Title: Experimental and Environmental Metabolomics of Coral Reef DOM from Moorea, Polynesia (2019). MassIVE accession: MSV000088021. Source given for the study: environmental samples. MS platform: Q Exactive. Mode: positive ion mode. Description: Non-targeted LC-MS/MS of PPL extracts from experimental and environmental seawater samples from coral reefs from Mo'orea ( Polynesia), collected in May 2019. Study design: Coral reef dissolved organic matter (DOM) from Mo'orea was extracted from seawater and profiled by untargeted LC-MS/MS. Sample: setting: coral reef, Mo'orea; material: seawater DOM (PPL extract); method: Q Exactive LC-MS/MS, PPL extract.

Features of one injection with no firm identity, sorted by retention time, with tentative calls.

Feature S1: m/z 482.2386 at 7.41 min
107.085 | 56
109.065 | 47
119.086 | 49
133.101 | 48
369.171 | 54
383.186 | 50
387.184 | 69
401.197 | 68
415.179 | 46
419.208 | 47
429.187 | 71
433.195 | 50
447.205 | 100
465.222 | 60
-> Fragments: 401.197 C23H29O6+, 369.171 C22H25O5+, 107.085 C8H11+. Likely formula C24H32O9 ([M+NH4]+, ion C24H36NO9+).

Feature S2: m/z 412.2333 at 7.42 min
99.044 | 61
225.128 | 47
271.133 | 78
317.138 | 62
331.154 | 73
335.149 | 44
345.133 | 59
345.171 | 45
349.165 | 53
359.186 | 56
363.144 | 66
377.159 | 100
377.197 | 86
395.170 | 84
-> Fragments: 377.197 C21H29O6+, 331.154 C19H23O5+, 317.138 C18H21O5+, 99.044 C5H7O2+. Likely formula C21H30O7 ([M+NH4]+, ion C21H34NO7+).

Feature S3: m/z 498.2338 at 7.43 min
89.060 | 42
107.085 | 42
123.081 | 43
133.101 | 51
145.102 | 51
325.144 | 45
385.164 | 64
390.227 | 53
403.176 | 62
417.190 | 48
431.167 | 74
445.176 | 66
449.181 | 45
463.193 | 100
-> Assigned ions: 403.176 C22H27O7+, 390.227 C22H32NO5+, 385.164 C22H25O6+, 133.101 C10H13+. Composition C24H36NO10+; not identified further.

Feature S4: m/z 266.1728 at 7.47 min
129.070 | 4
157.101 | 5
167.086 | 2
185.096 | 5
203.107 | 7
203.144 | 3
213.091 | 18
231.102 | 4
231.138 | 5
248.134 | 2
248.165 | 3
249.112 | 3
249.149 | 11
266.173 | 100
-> Composition C13H25NNaO3+; not identified further. This ion alone may not settle the call.

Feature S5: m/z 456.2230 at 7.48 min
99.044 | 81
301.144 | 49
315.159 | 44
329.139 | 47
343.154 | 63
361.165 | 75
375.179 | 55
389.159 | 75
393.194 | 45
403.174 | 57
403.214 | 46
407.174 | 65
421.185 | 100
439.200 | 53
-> Fragment formulas: 361.165 C20H25O6+, 99.044 C5H7O2+. Likely formula C22H30O9 ([M+NH4]+, ion C22H34NO9+).

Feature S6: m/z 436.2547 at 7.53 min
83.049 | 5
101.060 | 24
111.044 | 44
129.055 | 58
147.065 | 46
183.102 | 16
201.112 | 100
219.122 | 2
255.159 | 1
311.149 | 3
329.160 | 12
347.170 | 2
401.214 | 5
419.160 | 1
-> Fragment formulas: 201.112 C10H17O4+, 129.055 C6H9O3+. Tentatively (AA-BD)2 linear, O=C(O)CCCCC(=O)OCCCCOC(=O)CCCCC(=O)OCCCCO (C20H34O9, [M+NH4]+).
Ranked candidates for C20H34O9 [M+NH4]+: 63% (AA-BD)2 linear, O=C(O)CCCCC(=O)OCCCCOC(=O)CCCCC(=O)OCCCCO; 37% other

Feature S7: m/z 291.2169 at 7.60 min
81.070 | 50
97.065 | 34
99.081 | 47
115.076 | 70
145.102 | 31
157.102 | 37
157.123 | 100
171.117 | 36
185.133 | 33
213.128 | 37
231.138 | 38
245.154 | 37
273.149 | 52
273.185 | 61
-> Ion formula probably C15H31O5+. This scan alone may not settle the call.

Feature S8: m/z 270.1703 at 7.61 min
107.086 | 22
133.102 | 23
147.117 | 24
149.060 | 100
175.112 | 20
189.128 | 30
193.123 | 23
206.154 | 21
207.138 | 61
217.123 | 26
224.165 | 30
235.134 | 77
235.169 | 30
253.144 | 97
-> Fragment formulas: 253.144 C14H21O4+, 235.134 C14H19O3+, 207.138 C13H19O2+. Composition C14H24NO4+; not identified further.

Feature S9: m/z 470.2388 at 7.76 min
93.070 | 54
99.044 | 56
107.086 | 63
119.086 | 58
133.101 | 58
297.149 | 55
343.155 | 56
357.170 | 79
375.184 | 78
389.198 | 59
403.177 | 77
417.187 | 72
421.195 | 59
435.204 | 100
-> Fragment formulas: 357.170 C21H25O5+, 107.086 C8H11+. Likely formula C23H32O9 ([M+NH4]+, ion C23H36NO9+).

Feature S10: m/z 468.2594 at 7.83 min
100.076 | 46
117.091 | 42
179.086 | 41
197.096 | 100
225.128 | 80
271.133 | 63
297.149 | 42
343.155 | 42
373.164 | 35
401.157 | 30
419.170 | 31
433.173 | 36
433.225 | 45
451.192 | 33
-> Composition C24H38NO8+; not identified further. This scan alone may not settle the call.

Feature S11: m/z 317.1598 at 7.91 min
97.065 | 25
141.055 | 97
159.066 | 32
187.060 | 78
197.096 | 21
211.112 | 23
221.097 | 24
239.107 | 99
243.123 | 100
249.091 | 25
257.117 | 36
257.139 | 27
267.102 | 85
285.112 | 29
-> Likely formula C15H24O7 ([M+H]+, ion C15H25O7+).

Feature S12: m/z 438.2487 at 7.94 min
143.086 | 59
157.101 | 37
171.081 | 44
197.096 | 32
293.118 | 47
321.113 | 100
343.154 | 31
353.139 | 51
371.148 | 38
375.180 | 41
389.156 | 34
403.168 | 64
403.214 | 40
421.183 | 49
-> Assigned ions: 375.180 C21H27O6+, 171.081 C12H11O+, 157.101 C12H13+, 143.086 C11H11+. Ion formula probably C23H36NO7+.

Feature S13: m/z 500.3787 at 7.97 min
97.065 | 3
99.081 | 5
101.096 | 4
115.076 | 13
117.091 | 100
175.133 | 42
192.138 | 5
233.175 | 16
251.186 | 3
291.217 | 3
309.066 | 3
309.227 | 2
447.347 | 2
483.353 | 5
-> Fragments: 233.175 C12H25O4+, 175.133 C9H19O3+, 117.091 C6H13O2+, 115.076 C6H11O2+. [M+NH4]+ of C24H50O9, probably PPG (8), CC(O)COC(C)COC(C)COC(C)COC(C)COC(C)COC(C)COC(C)CO. Class: Organooxygen compounds.
Ranked candidates for C24H50O9 [M+NH4]+: 77% PPG (8), CC(O)COC(C)COC(C)COC(C)COC(C)COC(C)COC(C)COC(C)CO; 5% OCCCOCCCOCCCOCCCOCCCOCCCOCCCOCCCO; 4% CC(O)COC(C)COC(C)COC(C)COCC(C)OCC(C)OCC(C)OCC(C)O; 14% other

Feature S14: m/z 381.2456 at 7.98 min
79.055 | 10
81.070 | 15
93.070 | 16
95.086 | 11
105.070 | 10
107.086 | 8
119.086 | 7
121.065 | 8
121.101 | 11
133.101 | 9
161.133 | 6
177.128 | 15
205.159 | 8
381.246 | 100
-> Tentative formulas, best first: C22H37O3S+ (score 0.33, explains 100%). Fragments with one fitting formula: 121.101 C9H13+, 95.086 C7H11+, 93.070 C7H9+, 81.070 C6H9+, 79.055 C6H7+.

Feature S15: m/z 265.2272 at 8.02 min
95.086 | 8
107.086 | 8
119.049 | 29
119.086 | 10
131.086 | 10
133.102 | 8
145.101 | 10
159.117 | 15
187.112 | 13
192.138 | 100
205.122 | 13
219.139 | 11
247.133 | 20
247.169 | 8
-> Ion formula probably C16H29N2O+. This spectrum alone may not be enough to confirm it.

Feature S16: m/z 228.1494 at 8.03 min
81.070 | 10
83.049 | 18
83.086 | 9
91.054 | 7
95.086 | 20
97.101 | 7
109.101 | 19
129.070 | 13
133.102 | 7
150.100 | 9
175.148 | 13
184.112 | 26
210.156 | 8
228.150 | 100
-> Main product ions: 184.112 C13H14N+, 109.101 C8H13+, 95.086 C7H11+. Ion formula probably C14H18N3+.

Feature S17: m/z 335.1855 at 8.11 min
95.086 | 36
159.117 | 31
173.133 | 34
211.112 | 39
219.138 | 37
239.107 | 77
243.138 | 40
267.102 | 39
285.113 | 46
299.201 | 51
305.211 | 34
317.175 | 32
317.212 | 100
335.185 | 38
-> Assigned ions: 243.138 C16H19O2+, 239.107 C16H15O2+. Composition C19H27O5+; not identified further.

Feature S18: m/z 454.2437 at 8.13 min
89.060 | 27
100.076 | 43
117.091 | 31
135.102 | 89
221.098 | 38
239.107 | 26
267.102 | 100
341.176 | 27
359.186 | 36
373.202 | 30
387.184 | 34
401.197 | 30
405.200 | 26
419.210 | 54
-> Fragment formulas: 359.186 C21H27O5+, 135.102 C6H15O3+, 117.091 C6H13O2+. Ion formula probably C23H36NO8+.

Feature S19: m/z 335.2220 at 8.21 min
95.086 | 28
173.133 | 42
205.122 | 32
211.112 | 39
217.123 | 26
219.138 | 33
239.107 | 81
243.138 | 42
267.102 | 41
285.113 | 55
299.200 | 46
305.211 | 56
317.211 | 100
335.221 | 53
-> Peaks explained: 317.211 C20H29O3+, 305.211 C19H29O3+, 299.200 C20H27O2+, 173.133 C13H17+. Likely formula C20H30O4 ([M+H]+, ion C20H31O4+).

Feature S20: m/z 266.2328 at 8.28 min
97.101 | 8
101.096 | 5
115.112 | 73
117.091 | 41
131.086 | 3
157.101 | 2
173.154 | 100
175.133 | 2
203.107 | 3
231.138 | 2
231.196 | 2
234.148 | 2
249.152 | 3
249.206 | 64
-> Fragment formulas: 249.206 C13H29O4+, 173.154 C10H21O2+, 115.112 C7H15O+. [M+NH4]+ of C13H28O4, probably Tri(propylene glycol) butyl ether, CCCCOCC(C)OCC(C)OCC(C)O. Class: Organooxygen compounds.
Ranked candidates for C13H28O4 [M+NH4]+: 71% Tri(propylene glycol) butyl ether, CCCCOCC(C)OCC(C)OCC(C)O; 8% 3-[3-(3-butoxypropoxy)propoxy]propan-1-ol, CCCCOCCCOCCCOCCCO; 21% other

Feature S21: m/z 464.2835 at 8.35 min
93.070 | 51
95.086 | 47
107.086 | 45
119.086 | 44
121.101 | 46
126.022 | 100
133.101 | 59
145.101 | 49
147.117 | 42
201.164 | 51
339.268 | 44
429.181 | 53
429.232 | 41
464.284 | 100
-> Fragment formulas: 201.164 C15H21+, 145.101 C11H13+, 133.101 C10H13+, 126.022 C2H8NO3S+, 95.086 C7H11+, 93.070 C7H9+. Likely Taurochenodeoxycholic acid, CC(CCC(=O)NCCS(=O)(=O)O)C1CCC2C3C(O)CC4CC(O)CCC4(C)C3CCC12C or a close isomer (C26H45NO6S, [M+H-2H2O]+). Class: Steroids and steroid derivatives.

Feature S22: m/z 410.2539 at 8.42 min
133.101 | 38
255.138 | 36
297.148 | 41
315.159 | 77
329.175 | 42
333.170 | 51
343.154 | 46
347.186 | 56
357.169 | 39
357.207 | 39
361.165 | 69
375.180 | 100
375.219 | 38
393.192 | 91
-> Fragments: 357.207 C22H29O4+, 347.186 C20H27O5+, 333.170 C19H25O5+, 329.175 C20H25O4+, 315.159 C19H23O4+, 297.148 C19H21O3+. Likely formula C22H32O6 ([M+NH4]+, ion C22H36NO6+).

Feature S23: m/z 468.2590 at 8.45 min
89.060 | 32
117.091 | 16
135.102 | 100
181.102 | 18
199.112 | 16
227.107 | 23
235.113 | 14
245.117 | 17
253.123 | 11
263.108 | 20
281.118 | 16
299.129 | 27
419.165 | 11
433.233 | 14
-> Likely formula C24H34O8 ([M+NH4]+, ion C24H38NO8+). This scan alone may not settle the call.

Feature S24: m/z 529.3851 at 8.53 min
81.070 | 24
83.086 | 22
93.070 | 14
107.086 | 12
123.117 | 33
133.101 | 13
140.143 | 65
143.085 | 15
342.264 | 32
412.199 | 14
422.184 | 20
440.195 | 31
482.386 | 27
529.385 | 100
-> Tentative formulas, best first: C28H53N2O7+ (score 0.38, explains 76%). Fragments with one fitting formula: 143.085 C11H11+, 140.143 C9H18N+, 123.117 C9H15+, 83.086 C6H11+, 81.070 C6H9+.

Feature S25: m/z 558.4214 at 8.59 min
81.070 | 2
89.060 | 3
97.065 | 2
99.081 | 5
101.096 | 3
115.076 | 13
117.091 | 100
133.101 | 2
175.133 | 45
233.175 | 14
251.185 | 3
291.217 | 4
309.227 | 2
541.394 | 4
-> Peaks explained: 233.175 C12H25O4+, 175.133 C9H19O3+, 117.091 C6H13O2+, 115.076 C6H11O2+. Tentatively PPG (9), CC(O)COC(C)COC(C)COC(C)COC(C)COC(C)COC(C)COC(C)COC(C)CO (C27H56O10, [M+NH4]+). Class: Organooxygen compounds.
Ranked candidates for C27H56O10 [M+NH4]+: 67% PPG (9), CC(O)COC(C)COC(C)COC(C)COC(C)COC(C)COC(C)COC(C)COC(C)CO; 33% other

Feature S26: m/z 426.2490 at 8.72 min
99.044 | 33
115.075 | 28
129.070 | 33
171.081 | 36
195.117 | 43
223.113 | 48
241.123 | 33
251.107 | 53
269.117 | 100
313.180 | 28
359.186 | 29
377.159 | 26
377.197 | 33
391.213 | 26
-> Main product ions: 377.197 C21H29O6+, 223.113 C16H15O+, 195.117 C15H15+, 171.081 C12H11O+, 129.070 C10H9+, 99.044 C5H7O2+. Ion formula probably C22H36NO7+.

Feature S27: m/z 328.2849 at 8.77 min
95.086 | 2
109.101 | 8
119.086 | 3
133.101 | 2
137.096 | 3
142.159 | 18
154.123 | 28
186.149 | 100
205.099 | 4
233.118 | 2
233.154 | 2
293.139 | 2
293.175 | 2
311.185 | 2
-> Fragments: 186.149 C10H20NO2+, 154.123 C9H16NO+, 142.159 C9H20N+, 109.101 C8H13+. Ion formula probably C19H38NO3+.

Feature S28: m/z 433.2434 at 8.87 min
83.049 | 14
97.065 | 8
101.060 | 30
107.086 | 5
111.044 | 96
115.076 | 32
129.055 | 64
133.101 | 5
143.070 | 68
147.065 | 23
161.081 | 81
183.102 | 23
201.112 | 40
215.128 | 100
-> Main product ions: 215.128 C11H19O4+, 161.081 C7H13O4+, 111.044 C6H7O2+. Likely formula C21H36O9 ([M+H]+, ion C21H37O9+).

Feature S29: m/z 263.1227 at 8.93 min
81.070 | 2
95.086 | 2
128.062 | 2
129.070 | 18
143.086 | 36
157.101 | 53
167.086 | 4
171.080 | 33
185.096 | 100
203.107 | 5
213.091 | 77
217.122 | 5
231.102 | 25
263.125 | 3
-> Fragments with one fitting formula: 157.101 C12H13+, 143.086 C11H11+, 129.070 C10H9+.
